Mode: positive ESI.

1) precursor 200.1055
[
190.0768, 30
169.1347, 35
159.0447, 35
156.0805, 76 <C11H10N+>
154.0749, 34
143.0728, 80
132.0464, 34
131.0489, 39 <C9H7O+>
130.0639, 48 <C9H8N+>
128.0618, 39
126.0900, 25
118.0634, 79 <C8H8N+>
117.0559, 88
116.9756, 29
110.0959, 25
103.0530, 100 <C8H7+>
100.0749, 28 <C5H10NO+>
98.0585, 79 <C5H8NO+>
]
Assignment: Best ion formula, uncertain: C13H14NO+. (p = 0.58). RT 3.7 min.
Ranked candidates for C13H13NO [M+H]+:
  4-(1-methylindol-3-yl)but-3-en-2-one, CC(=O)C=Cc1cn(C)c2ccccc12, p=0.05
  2,5-dimethyl-1-phenylpyrrole-3-carbaldehyde, Cc1cc(C=O)c(C)n1-c1ccccc1, p=0.04
  1-anilinobicyclo[3.2.0]hept-3-en-2-one, O=C1C=CC2CCC12Nc1ccccc1, p=0.04
  none of these, p=0.87

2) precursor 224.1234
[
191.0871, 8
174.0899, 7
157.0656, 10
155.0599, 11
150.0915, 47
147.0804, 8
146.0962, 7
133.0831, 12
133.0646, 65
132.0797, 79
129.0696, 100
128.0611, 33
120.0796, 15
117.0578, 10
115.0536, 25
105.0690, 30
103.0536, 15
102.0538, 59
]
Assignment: Fragments with one fitting formula: 102.0538 C4H8NO2+. No confident formula. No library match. RT 3.7 min.

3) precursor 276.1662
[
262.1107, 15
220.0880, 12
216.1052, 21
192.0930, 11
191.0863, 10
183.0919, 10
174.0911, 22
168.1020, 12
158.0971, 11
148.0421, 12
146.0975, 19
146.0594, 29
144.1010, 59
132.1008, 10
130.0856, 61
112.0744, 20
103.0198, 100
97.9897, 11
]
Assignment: No confident formula. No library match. RT 3.9 min.

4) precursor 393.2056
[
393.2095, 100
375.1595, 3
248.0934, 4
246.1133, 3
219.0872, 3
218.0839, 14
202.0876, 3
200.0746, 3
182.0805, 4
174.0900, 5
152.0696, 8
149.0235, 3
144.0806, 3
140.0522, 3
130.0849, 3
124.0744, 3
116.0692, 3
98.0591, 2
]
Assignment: Fragments with one fitting formula: 116.0692 C5H10NO2+. No confident formula. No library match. RT 4.2 min.

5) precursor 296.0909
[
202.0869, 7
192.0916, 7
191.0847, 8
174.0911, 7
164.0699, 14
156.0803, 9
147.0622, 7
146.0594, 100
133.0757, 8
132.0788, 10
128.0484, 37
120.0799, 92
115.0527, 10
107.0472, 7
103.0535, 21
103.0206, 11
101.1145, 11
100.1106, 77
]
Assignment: Candidate ion formulas, none certain: C17H14NO4+ 0.58. If right, neutral C17H13NO4, [M+H]+. If C17H14NO4+: fragments: 191.0847 C15H11+, 164.0699 C9H10NO2+, 156.0803 C11H10N+, 146.0594 C9H8NO+, 132.0788 C9H10N+, 128.0484 C9H6N+, 115.0527 C9H7+, 107.0472 C7H7O+, 103.0535 C8H7+. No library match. RT 4.2 min.

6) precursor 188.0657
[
160.0759, 24
142.0648, 33
140.0488, 9
133.0826, 6
133.0468, 8
132.0800, 36
132.0436, 100 <C8H6NO+>
131.0706, 3
130.0642, 4 <C9H8N+>
118.0641, 15 <C8H8N+>
117.0564, 28
116.0500, 13 <C8H6N+>
115.0531, 37
105.0684, 8
105.0329, 8 <C7H5O+>
104.0485, 14 <C7H6N+>
103.0531, 6
98.0195, 4
]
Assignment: Best ion formula, uncertain: C9H11NNaO2+. Another ion of the same compound would help confirm this. (p = 0.54). RT 4.3 min.

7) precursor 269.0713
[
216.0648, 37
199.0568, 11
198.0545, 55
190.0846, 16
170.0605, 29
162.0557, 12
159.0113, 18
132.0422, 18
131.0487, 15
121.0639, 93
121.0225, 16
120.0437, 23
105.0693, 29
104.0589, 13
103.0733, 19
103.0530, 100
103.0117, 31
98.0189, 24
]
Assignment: No confident formula. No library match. RT 4.3 min.

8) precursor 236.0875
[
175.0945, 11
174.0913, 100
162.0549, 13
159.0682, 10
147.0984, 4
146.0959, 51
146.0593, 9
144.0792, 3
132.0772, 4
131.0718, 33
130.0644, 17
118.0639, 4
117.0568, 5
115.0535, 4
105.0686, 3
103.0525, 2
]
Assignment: Candidate ion formulas, none certain: C10H13F3NO2+ 0.71; C12H14NO4+ 0.27. If right, neutral C10H12F3NO2, [M+H]+. If C10H13F3NO2+: main product ions: 174.0913 C8H13FNO2+, 146.0593 C6H9FNO2+. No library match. RT 4.4 min.

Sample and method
Source: Photorhabdus or Xenorhabdus
MS platform: impact
Preparation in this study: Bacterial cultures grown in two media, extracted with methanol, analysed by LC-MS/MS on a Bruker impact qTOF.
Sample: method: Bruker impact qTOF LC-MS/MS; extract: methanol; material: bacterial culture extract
Data set: PhotoXeno Thai screen
Keywords: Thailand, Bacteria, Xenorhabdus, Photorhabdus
